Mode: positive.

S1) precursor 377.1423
m/z:97.028, y:2 | m/z:99.043, y:4 | m/z:110.070, y:3 | m/z:114.091, y:100, assignment:C6H12NO+ | m/z:115.095, y:4
m/z:120.081, y:8, assignment:C8H10N+ | m/z:125.070, y:4, assignment:C6H9N2O+ | m/z:129.103, y:3 | m/z:132.100, y:3 | m/z:136.075, y:3
m/z:150.090, y:5, assignment:C9H12NO+ | m/z:160.097, y:5, assignment:C7H14NO3+ | m/z:166.088, y:5 | m/z:167.081, y:4 | m/z:172.086, y:13, assignment:C10H10N3+
m/z:173.089, y:3 | m/z:185.092, y:15, assignment:C8H13N2O3+ | m/z:186.094, y:3 | m/z:196.059, y:4 | m/z:198.067, y:7
m/z:198.112, y:4, assignment:C10H16NO3+ | m/z:200.081, y:4 | m/z:213.085, y:3 | m/z:213.159, y:3 | m/z:216.123, y:9
m/z:217.127, y:3 | m/z:217.154, y:9 | m/z:243.088, y:69 | m/z:244.091, y:8 | m/z:259.165, y:19
m/z:260.167, y:4 | m/z:263.140, y:8, assignment:C14H19N2O3+ | m/z:295.165, y:6 | m/z:301.118, y:3 | m/z:359.132, y:4
m/z:377.146, y:28, assignment:C17H21N4O6+ (precursor)
Identity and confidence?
[M+H]+ of C17H20N4O6; probably Riboflavin, Cc1cc2nc3c(=O)[nH]c(=O)nc-3n(CC(O)C(O)C(O)CO)c2cc1C or a near isomer. Class: Pteridines and derivatives. (p = 0.76). tR 239 s.
Chance of each structure for C17H20N4O6 [M+H]+: Riboflavin, Cc1cc2nc3c(=O)[nH]c(=O)nc-3n(CC(O)C(O)C(O)CO)c2cc1C: 37%; Cc1cc2nc(-c3nnco3)c(=O)n(CC(O)C(O)C(O)CO)c2cc1C: 11%; Cc1cc2nc3[nH]c(=O)n(CC(O)C(O)C(O)CO)c(=O)c3nc2cc1C: 8%; Cc1cccc2c1nc1c(=O)n(C)c(=O)nc-1n2CC(O)C(O)C(O)CO: 5%; none of these: 39%

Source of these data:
Sample origin: Photorhabdus or Xenorhabdus
Instrument: impact
Preparation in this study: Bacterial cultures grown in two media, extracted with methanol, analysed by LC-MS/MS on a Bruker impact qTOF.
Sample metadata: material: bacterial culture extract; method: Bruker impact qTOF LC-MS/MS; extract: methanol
Study: PhotoXeno Thai screen
